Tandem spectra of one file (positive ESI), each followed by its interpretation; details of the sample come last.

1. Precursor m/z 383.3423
171.0927/23 (C11H11N2+)
186.1180/53
187.1229/309 (C12H15N2+ loss of C14H28)
188.1244/30
199.1232/39 (C13H15N2+ loss of C13H28)
200.1312/41 (C13H16N2+•)
297.3234/22
338.3414/34
381.3268/21
383.3416/1000 (C26H43N2+ precursor)
Assignment: Tentative composition C26H43N2+. This scan alone may not settle the call. Elutes at 584 s.

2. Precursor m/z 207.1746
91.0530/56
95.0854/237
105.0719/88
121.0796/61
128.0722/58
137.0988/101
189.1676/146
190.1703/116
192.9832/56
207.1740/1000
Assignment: The ion is C14H23O+. Elutes at 331 s.

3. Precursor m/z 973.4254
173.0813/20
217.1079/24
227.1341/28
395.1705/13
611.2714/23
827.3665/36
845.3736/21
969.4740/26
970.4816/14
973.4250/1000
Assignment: Precursor loses C6H10O4 to 827.3665. Small ions: 173.0813 C8H13O4+. Elutes at 293 s.

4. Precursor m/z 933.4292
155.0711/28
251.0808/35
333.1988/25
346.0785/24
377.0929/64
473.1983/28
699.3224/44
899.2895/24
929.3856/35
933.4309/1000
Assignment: Small ions: 155.0711 C8H11O3+. Elutes at 276 s.

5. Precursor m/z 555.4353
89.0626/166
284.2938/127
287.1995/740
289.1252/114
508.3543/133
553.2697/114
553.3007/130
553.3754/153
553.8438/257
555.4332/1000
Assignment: Unknown. Elutes at 630 s.

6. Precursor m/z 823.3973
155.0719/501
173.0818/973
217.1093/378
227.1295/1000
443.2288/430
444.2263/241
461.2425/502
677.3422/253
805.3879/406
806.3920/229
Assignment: Precursor loses H2O to 805.3879, C6H10O4 to 677.3422. Elutes at 277 s.

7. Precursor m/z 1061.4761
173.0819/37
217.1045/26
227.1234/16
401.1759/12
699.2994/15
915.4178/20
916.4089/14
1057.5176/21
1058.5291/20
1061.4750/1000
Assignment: Precursor loses C6H10O4 to 915.4178. Elutes at 295 s.

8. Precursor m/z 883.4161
155.0713/990 (C8H11O3+)
173.0809/650 (C8H13O4+)
217.1070/699 (C10H17O5+)
389.1798/316 (C18H29O9+)
433.2064/1000 (C20H33O10+)
434.2116/207
605.2787/188
649.3068/507 (C30H49O15+)
650.3104/245
865.4024/322
Assignment: Tentative composition C40H67O21+. Elutes at 276 s.

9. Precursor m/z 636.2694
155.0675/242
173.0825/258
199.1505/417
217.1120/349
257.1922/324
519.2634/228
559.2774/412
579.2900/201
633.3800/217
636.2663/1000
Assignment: Small ions: 173.0825 C9H9N4+. Elutes at 316 s.

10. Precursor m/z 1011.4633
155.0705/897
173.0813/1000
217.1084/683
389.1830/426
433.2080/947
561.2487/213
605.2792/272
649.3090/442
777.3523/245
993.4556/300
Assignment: Precursor loses H2O to 993.4556. Small ions: 173.0813 C8H13O4+, 155.0705 C8H11O3+. Elutes at 298 s.

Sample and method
Species: Homo sapiens
Acquired on: maXis
Study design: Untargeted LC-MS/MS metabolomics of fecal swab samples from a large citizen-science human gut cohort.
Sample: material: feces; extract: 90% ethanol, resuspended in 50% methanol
Title: AmericanGut3K dataset
Keywords: Fecal
